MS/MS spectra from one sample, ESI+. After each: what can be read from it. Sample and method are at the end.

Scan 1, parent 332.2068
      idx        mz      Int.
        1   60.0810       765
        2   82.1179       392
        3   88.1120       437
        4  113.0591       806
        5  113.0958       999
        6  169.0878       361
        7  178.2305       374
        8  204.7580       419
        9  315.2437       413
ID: Ion formula probably C16H30NO6+. This ion alone may not settle the call. (p = 0.77) The spectrum may be mixed. Eluted at 0.9 min. Energy setting: 30.
Fragment ions: 60.0810 C3H10N+; 88.1120 C5H14N+; 113.0591 C6H9O2+; 113.0958 C7H13O+; 169.0878 C12H11N+•

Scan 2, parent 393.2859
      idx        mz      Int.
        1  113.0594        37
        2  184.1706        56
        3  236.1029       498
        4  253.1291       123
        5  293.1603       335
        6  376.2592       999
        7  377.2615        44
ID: Composition C21H37N4O3+; not identified further. A better scan would help confirm this. (p = 0.91) The spectrum may be mixed. Eluted at 0.9 min. Energy setting: 30.
Fragment ions: 236.1029 C11H14N3O3+ (loss of C10H23N); 253.1291 C11H17N4O3+ (loss of C10H20); 293.1603 C14H21N4O3+ (loss of C7H16); 376.2592 C21H34N3O3+ (loss of NH3)

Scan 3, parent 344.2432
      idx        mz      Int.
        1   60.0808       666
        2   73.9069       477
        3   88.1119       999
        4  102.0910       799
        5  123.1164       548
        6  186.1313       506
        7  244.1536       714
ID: Ion formula probably C18H34NO5+. A better scan would help confirm this. (p = 0.75) The spectrum may be mixed. Eluted at 0.9 min. Energy setting: 30.
Fragment ions: 60.0808 C3H10N+; 88.1119 C5H14N+; 102.0910 C5H12NO+; 123.1164 C9H15+; 244.1536 C12H22NO4+ (loss of C6H12O)

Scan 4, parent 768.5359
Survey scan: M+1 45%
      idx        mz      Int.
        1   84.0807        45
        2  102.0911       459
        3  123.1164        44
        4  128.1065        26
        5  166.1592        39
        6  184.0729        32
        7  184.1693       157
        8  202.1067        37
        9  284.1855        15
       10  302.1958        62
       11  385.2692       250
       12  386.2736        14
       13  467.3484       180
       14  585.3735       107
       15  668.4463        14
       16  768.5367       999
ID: Low-mass fragments fit 166.1592 C11H20N+, 128.1065 C7H14NO+, 123.1164 C9H15+, 102.0911 C5H12NO+, 84.0807 C5H10N+. Eluted at 0.9 min. Energy setting: 30.

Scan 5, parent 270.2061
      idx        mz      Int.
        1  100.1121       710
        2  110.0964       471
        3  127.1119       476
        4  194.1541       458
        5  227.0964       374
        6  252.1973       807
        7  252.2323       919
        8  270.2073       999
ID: Ion formula probably C15H28NO3+. A better scan would help confirm this. (p = 0.86) The spectrum may be mixed. Eluted at 0.9 min. Energy setting: 30.
Fragment ions: 100.1121 C6H14N+ (loss of C9H14O3); 110.0964 C7H12N+ (loss of C8H16O3); 127.1119 C8H15O+ (loss of C7H13NO2); 194.1541 C12H20NO+ (loss of C3H8O2); 270.2073 precursor

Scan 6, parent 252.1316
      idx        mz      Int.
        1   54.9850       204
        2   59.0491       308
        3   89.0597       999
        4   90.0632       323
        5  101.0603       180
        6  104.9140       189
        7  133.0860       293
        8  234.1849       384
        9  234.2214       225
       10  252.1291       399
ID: Low-mass fragments fit 133.0860 C6H13O3+, 89.0597 C4H9O2+, 59.0491 C3H7O+. Commonly read as 133.0860 (polyethylene glycol unit), 89.0597 (polyethylene glycol unit), though other structures fit. Eluted at 0.8 min. Energy setting: 30.

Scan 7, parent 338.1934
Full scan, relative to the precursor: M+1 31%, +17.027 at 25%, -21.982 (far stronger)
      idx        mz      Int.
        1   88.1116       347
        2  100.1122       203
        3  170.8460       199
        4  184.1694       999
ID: Tentatively COC(=O)CCC(=O)OCCN1C(C)(C)CC(O)CC1(C)C or a related isomer (C16H29NO5, [M+Na]+). This ion alone may not settle the call. (p = 0.51). Eluted at 0.9 min. Energy setting: 30.
Fragment ions: 88.1116 C5H14N+; 100.1122 C6H14N+; 184.1694 C11H22NO+ (loss of C5H7NaO4)

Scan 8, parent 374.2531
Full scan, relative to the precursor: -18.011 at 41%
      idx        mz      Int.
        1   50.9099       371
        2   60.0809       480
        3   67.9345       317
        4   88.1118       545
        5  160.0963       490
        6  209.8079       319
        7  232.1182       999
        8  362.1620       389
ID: Ion formula probably C19H36NO6+. A better scan would help confirm this. (p = 0.71). Eluted at 0.8 min. Energy setting: 30.
Fragment ions: 60.0809 C3H10N+; 88.1118 C5H14N+; 160.0963 C7H14NO3+; 232.1182 C10H18NO5+ (loss of C9H18O)
Possible structures for C19H35NO6 [M+H]+ (probability): Dodecanedioylcarnitine, C[N+](C)(C)C(CCC(=O)[O-])OC(=O)CCCCCCCCCCC(=O)O, p=0.11; none of these, p=0.89

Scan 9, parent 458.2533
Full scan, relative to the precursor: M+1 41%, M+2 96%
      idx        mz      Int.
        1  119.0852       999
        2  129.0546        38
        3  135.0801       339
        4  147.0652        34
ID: Formula candidates: C26H36NO6+ (87% of fragment height). Assuming C26H36NO6+: assigned ions: 135.0801 C9H11O+, 119.0852 C9H11+. Eluted at 0.9 min. Energy setting: 30.

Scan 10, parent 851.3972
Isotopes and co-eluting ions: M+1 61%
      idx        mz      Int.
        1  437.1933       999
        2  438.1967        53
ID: Ion formula probably C48H60NaO12+. (p = 0.73). Eluted at 0.9 min. Energy setting: 30.
Fragment ions: 437.1933 C24H30NaO6+

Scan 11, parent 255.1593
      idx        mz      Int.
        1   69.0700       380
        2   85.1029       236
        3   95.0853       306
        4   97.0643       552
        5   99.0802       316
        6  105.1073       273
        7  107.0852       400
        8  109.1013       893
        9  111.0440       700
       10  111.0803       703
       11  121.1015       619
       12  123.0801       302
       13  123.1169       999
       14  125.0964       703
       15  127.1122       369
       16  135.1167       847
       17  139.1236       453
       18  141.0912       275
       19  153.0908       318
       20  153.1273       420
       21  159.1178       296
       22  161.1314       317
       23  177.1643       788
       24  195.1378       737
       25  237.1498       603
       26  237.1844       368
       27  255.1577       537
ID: Likely formula C14H22O4 ([M+H]+, ion C14H23O4+). (p = 0.85) The spectrum may be mixed. Eluted at 0.9 min. Energy setting: 30.
Fragment ions: 69.0700 C5H9+ (loss of C9H14O4); 95.0853 C7H11+ (loss of C7H12O4); 97.0643 C6H9O+ (loss of C8H14O3); 99.0802 C6H11O+ (loss of C8H12O3); 107.0852 C8H11+ (loss of C6H12O4); 109.1013 C8H13+ (loss of C6H10O4); 111.0440 C6H7O2+ (loss of C8H16O2); 111.0803 C7H11O+ (loss of C7H12O3); 121.1015 C9H13+ (loss of C5H10O4); 123.0801 C8H11O+ (loss of C6H12O3); 123.1169 C9H15+ (loss of C5H8O4); 125.0964 C8H13O+ (loss of C6H10O3); 127.1122 C8H15O+ (loss of C6H8O3); 135.1167 C10H15+ (loss of C4H8O4); 141.0912 C8H13O2+ (loss of C6H10O2); 153.0908 C9H13O2+ (loss of C5H10O2); 153.1273 C10H17O+ (loss of C4H6O3); 161.1314 C12H17+ (loss of C2H6O4); 177.1643 C13H21+ (loss of CH2O4); 195.1378 C12H19O2+ (loss of C2H4O2); 255.1577 precursor

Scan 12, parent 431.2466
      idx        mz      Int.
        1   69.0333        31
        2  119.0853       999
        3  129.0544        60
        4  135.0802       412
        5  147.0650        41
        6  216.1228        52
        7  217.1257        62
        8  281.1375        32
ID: Composition C21H36NO8+; not identified further. The selected precursor is its M+1 isotope peak. (p = 0.92). Eluted at 0.8 min. Energy setting: 30.

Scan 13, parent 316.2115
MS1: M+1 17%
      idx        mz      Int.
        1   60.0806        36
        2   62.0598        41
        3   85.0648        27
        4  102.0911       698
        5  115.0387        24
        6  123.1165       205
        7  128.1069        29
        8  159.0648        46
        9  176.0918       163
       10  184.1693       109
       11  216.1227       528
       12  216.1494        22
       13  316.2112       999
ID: Tentatively COC(=O)CCC(=O)OCCN1C(C)(C)CC(O)CC1(C)C or a related isomer (C16H29NO5, [M+H]+). (p = 0.52). Eluted at 0.9 min. Energy setting: 30.
Fragment ions: 60.0806 C3H10N+; 62.0598 C2H8NO+; 102.0911 C5H12NO+; 123.1165 C9H15+ (loss of C7H15NO5); 128.1069 C7H14NO+ (loss of C9H16O4); 159.0648 C7H11O4+ (loss of C9H19NO); 176.0918 C7H14NO4+ (loss of C9H16O); 184.1693 C11H22NO+ (loss of C5H8O4); 216.1227 C10H18NO4+ (loss of C6H12O); 316.2112 precursor
Possible structures for C16H29NO5 [M+H]+ (probability): COC(=O)CCC(=O)OCCN1C(C)(C)CC(O)CC1(C)C, p=0.33; C=C(CC(=O)OC)OOCCN1C(C)(C)CC(O)CC1(C)C, p=0.13; CC1(C)CC(O)CC(C)(C)N1CCOC(=O)CCCC(=O)O (in silico), p=0.04; none of these, p=0.50

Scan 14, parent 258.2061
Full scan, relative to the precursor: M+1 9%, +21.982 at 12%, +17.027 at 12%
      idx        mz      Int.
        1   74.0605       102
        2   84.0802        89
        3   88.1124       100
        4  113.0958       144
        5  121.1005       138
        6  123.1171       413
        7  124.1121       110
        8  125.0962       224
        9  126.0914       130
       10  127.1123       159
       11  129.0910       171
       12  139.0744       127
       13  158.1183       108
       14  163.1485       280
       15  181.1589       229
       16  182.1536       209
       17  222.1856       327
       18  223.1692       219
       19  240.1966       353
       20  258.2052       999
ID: Ion formula probably C14H28NO3+. (p = 0.79). Eluted at 0.9 min. Energy setting: 30.
Fragment ions: 74.0605 C3H8NO+ (loss of C11H20O2); 84.0802 C5H10N+ (loss of C9H18O3); 88.1124 C5H14N+ (loss of C9H14O3); 113.0958 C7H13O+ (loss of C7H15NO2); 121.1005 C9H13+ (loss of C5H15NO3); 123.1171 C9H15+ (loss of C5H13NO3); 124.1121 C8H14N+ (loss of C6H14O3); 125.0962 C8H13O+ (loss of C6H15NO2); 126.0914 C7H12NO+ (loss of C7H16O2); 127.1123 C8H15O+ (loss of C6H13NO2); 129.0910 C7H13O2+ (loss of C7H15NO); 139.0744 C8H11O2+ (loss of C6H17NO); 163.1485 C12H19+ (loss of C2H9NO3); 181.1589 C12H21O+ (loss of C2H7NO2); 182.1536 C11H20NO+ (loss of C3H8O2); 222.1856 C14H24NO+ (loss of 2 H2O); 223.1692 C14H23O2+ (loss of H2O + NH3); 258.2052 precursor

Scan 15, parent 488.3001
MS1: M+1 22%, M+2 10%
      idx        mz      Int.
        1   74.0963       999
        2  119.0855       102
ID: Ion formula probably C28H42NO6+. A better scan would help confirm this. (p = 0.83). Eluted at 0.9 min. Energy setting: 30.
Fragment ions: 74.0963 C4H12N+; 119.0855 C9H11+

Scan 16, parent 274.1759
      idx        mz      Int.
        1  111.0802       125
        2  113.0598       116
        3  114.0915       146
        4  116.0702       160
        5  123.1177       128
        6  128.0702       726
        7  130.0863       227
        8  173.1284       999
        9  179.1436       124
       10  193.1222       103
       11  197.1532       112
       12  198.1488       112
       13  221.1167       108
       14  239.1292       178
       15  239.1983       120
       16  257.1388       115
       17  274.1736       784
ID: Low-mass fragments fit 173.1284 C8H17N2O2+, 130.0863 C6H12NO2+, 128.0702 C6H10NO2+, 116.0702 C5H10NO2+, 114.0915 C6H12NO+, 113.0598 C6H9O2+, 111.0802 C7H11O+. The spectrum may be mixed. Eluted at 0.9 min. Energy setting: 30.

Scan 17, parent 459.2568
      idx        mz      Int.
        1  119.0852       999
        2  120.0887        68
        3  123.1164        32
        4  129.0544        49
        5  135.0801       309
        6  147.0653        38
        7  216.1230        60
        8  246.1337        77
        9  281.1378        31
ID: Low-mass fragments fit 135.0801 C9H11O+, 119.0852 C9H11+. Eluted at 0.9 min. Energy setting: 30.

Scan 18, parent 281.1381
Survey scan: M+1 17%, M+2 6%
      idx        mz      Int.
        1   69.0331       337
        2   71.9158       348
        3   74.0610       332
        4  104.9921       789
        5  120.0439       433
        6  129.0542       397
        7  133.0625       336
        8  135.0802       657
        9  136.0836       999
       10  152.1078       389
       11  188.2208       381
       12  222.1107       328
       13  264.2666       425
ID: Ion formula probably C15H21O5+. A better scan would help confirm this. Much of the strong signal is not assigned to this ion. Eluted at 0.9 min. Energy setting: 30.

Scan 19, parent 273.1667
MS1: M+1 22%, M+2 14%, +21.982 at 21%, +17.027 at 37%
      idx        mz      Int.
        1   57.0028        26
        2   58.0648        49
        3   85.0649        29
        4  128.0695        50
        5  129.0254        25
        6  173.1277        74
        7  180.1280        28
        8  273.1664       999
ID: Composition C12H26NaO5+; not identified further. This ion alone may not settle the call. Eluted at 0.9 min. Energy setting: 30.

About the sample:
Organism: Caenorhabditis elegans
Mass spectrometer: Thermo Orbitrap ID-X Tribrid
Genotype: wild type
Time: day 1 adult
Material: whole worms (day 1 adults)
Method: positive mode lipidomics, C18
Medium: NGM plates with OP50, 51 mM NaCl
Sample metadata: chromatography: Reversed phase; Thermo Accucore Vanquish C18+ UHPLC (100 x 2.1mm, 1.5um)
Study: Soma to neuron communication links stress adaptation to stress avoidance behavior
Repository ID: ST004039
